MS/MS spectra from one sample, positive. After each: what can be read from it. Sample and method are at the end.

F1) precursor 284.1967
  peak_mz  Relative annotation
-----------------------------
   55.055        94   C4H7+
   70.066        40  C4H8N+
   84.081       183 C5H10N+
   98.060        79 C5H8NO+
  100.076        44 C5H10NO+
  101.060       118 C5H9O2+
  110.071        28 C5H8N3+
  118.086        31 C5H12NO2+
  146.066        29
  166.087        78 C9H12NO2+
  177.139       269 C11H17N2+
  184.098        38 C9H14NO3+
  189.139       130 C12H17N2+ loss of C2H9NO3
  194.165       106 C11H20N3+ loss of C3H6O3
  203.154        39 C13H19N2+ loss of CH7NO3
  218.166        32 C13H20N3+ loss of CH6O3
  221.129       155 C12H17N2O2+ loss of C2H9NO
  225.127        25
  230.165       148 C14H20N3+ loss of 3 H2O
  231.149       177 C14H19N2O+ loss of 2 H2O + NH3
  239.139        30 C12H19N2O3+ loss of C2H7N
  248.177        50 C14H22N3O+ loss of 2 H2O
  249.160       110 C14H21N2O2+ loss of H2O + NH3
  266.139       107
  266.188        34 C14H24N3O2+ loss of H2O
  267.142        44
  267.171       310 C14H23N2O3+ loss of NH3
  284.197       999 precursor
Interpretation: Tentative composition C14H26N3O3+. This scan alone may not settle the call. Confidence 0.75. It comes off at 32 s.

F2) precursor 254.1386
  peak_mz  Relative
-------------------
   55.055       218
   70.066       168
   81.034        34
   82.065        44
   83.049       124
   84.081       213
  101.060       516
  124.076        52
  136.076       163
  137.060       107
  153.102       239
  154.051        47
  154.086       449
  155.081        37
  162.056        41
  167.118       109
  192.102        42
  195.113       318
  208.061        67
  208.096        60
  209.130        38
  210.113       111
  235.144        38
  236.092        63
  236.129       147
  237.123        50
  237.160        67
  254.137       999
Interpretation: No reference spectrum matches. No formula scored well. Losses from the precursor: H2O to 236.129. Small ions: 154.051 C7H8NO3+, 136.076 C8H10NO+, 124.076 C7H10NO+, 84.081 C5H10N+, 83.049 C5H7O+, 82.065 C5H8N+, 81.034 C5H5O+, 70.066 C4H8N+, 55.055 C4H7+. It comes off at 32 s.

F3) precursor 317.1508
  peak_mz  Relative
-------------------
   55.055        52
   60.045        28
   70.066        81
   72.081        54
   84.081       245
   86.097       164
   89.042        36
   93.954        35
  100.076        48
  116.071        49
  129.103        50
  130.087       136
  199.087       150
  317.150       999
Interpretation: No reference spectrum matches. Candidate ion formulas, none certain: C17H21N2O4+, score 0.14. Small ions: 130.087 C6H12NO2+, 129.103 C6H13N2O+, 116.071 C5H10NO2+, 100.076 C5H10NO+, 86.097 C5H12N+, 84.081 C5H10N+, 72.081 C4H10N+, 70.066 C4H8N+, 60.045 C2H6NO+, 55.055 C4H7+. It comes off at 32 s.

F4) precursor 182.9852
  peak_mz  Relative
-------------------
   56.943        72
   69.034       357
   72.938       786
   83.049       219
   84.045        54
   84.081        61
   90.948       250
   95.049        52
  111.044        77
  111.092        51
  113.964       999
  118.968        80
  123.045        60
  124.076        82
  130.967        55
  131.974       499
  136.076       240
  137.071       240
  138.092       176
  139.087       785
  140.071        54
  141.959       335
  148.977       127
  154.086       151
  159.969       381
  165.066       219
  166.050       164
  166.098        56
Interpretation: Likely iron adduct ion: FeC5H7N2O2+. Confidence 0.94. It comes off at 33 s.

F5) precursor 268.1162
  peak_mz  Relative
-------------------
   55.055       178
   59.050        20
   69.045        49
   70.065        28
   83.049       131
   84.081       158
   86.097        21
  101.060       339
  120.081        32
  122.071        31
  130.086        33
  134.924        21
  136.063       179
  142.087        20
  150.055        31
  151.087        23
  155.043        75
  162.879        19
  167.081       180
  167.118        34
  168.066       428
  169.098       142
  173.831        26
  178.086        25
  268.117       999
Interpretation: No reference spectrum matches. No formula scored well. Small ions: 168.066 C8H10NO3+, 122.071 C6H8N3+, 120.081 C8H10N+, 86.097 C5H12N+, 84.081 C5H10N+, 83.049 C5H7O+, 70.065 C4H8N+, 69.045 C3H5N2+, 55.055 C4H7+. It comes off at 33 s.

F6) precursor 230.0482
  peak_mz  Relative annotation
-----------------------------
   70.066        81  C4H8N+
   72.081        73
   84.081       160 C5H10N+
   86.097        64
  100.076        95 C5H10NO+
  115.022        74 C5H7OS+
  126.055       201 C6H8NO2+
  133.032       147 C5H9O2S+ loss of C4H3NO2
  134.036       139 C8H6O2+•
  135.028       248
  146.093        77
  184.043       999 C8H10NO2S+ loss of CH2O2
  230.048       620 precursor
Interpretation: Tentative composition C9H12NO4S+. Confidence 0.77. It comes off at 34 s.

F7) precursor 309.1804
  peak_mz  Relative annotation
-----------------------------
   55.055        16   C4H7+
   63.960        15
   64.924        14
   70.065       152  C4H8N+
   84.081        77 C5H10N+
   86.096        29 C5H12N+
   98.060        40 C5H8NO+
   98.984        29
  116.071        40 C5H10NO2+
  123.079        28
  126.055        31 C6H8NO2+
  130.086        29 C6H12NO2+
  155.011        43
  179.118        25 C10H15N2O+
  190.976        18
  191.118        32 C11H15N2O+
  192.102        43 C11H14NO2+
  195.113        20 C10H15N2O2+
  210.076        34 C10H12NO4+ loss of C6H13N
  213.124       186 C10H17N2O3+ loss of C6H8O
  234.976        77
  236.101        18
  279.170        28 C15H23N2O3+ loss of CH2O
  286.778        21
  291.141        23
  291.171        91 C16H23N2O3+ loss of H2O
  309.181       999 precursor
Interpretation: Ion formula C16H25N2O4+; adduct and structure open. This scan alone may not settle the call. Confidence 0.90. It comes off at 34 s.

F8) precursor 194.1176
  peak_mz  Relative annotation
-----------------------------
   58.066       159  C3H8N+
  135.044       533 C8H7O2+ loss of C3H9N
  135.092        92
  194.118       999 precursor
Interpretation: [M]+ of C11H16NO2; a weak lead is (4-carboxyphenyl)methyl-trimethylazanium, C[N+](C)(C)Cc1ccc(C(=O)O)cc1 or something close to it. Confidence 0.52. It comes off at 35 s.
Candidates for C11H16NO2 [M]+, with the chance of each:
48% (4-carboxyphenyl)methyl-trimethylazanium, C[N+](C)(C)Cc1ccc(C(=O)O)cc1
6% (3-carboxyphenyl)methyl-trimethylazanium, C[N+](C)(C)Cc1cccc(C(=O)O)c1
46% other

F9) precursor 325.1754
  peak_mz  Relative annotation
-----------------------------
   84.081        75 C5H10N+
   85.028       152 C4H5O2+
   97.028        16 C5H5O2+
  101.060        22 C5H9O2+
  109.029        20 C6H5O2+
  122.071       168
  127.039        32 C6H7O3+
  145.050        29 C6H9O4+
  162.022        34
  188.071        24
  251.139        28 C13H19N2O3+ loss of C3H6O2
  277.154        22 C15H21N2O3+ loss of CH4O2
  307.164        64 C16H23N2O4+ loss of H2O
  325.176       999 precursor
Interpretation: Tentative composition C16H25N2O5+. Another ion of the same compound would help confirm this. Confidence 0.73. It comes off at 35 s.

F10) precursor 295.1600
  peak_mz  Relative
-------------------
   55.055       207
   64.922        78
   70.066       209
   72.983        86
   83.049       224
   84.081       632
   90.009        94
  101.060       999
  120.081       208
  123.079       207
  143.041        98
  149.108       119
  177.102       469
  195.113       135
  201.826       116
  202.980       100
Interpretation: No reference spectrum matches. No formula scored well. Small ions: 149.108 C9H13N2+, 120.081 C8H10N+, 84.081 C5H10N+, 70.066 C4H8N+, 55.055 C4H7+. It comes off at 36 s.

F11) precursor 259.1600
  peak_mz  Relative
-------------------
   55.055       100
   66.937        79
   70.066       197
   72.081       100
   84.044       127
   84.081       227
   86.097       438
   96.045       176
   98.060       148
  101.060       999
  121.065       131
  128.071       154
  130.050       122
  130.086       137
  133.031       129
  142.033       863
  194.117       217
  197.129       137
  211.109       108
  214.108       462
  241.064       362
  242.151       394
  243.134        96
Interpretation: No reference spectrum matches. No formula scored well. Small ions: 98.060 C5H8NO+, 96.045 C5H6NO+, 86.097 C5H12N+, 84.081 C5H10N+, 84.044 C4H6NO+, 72.081 C4H10N+, 70.066 C4H8N+, 55.055 C4H7+. It comes off at 36 s.

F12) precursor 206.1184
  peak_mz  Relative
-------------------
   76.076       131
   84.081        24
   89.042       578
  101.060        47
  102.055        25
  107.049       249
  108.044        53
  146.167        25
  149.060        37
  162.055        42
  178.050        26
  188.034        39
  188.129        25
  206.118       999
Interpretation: Tentative composition C12H16NO2+. This scan alone may not settle the call. It comes off at 37 s.

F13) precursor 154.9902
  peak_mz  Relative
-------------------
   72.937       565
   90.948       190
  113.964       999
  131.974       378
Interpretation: Reads as inorganic or metal-containing ion. Confidence 0.80. It comes off at 37 s.

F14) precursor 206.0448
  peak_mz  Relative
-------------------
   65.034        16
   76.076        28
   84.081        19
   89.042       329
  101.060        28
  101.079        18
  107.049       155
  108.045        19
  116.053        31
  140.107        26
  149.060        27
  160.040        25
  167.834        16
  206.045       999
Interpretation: Ion formula C10H8NO4+; adduct and structure open. It comes off at 38 s.

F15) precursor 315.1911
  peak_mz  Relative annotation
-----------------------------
   60.970        36
   84.081        82 C5H10N+
   86.097        46 C5H12N+
  256.784        41
  315.191       999 precursor
Interpretation: Tentative composition C15H27N2O5+. Another ion of the same compound would help confirm this. Confidence 0.87. It comes off at 38 s.

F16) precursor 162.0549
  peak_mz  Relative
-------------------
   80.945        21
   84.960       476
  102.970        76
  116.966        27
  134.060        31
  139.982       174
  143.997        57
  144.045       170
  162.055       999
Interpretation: Reads as metal adduct ion. Confidence 0.53. It comes off at 38 s.

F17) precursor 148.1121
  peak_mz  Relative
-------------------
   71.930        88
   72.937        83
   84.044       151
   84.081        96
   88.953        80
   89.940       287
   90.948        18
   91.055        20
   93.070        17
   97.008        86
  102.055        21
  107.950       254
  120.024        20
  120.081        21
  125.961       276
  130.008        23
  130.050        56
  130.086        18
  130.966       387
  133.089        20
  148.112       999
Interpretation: Tentative composition C10H14N+. May be an in-source fragment. Some main peaks are unassigned, so the spectrum may be mixed. It comes off at 38 s.

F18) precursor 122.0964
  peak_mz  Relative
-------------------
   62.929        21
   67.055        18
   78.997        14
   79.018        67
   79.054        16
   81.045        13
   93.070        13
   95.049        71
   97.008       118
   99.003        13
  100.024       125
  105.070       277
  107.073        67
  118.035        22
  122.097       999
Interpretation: Ion formula C8H12N+; adduct and structure open. It comes off at 39 s.

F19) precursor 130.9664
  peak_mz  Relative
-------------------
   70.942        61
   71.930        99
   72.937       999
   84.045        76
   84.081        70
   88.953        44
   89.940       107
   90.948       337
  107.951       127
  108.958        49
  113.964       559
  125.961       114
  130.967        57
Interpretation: Reads as inorganic or metal-containing ion. Confidence 0.80. It comes off at 39 s.

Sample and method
Organism or sample type: Rattus norvegicus
MS platform: Q Exactive
Preparation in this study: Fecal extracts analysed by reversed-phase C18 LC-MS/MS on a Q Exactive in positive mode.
Treatment: prebiotic diet
Material: feces
Data set: ONR Primary - Rat - fecal
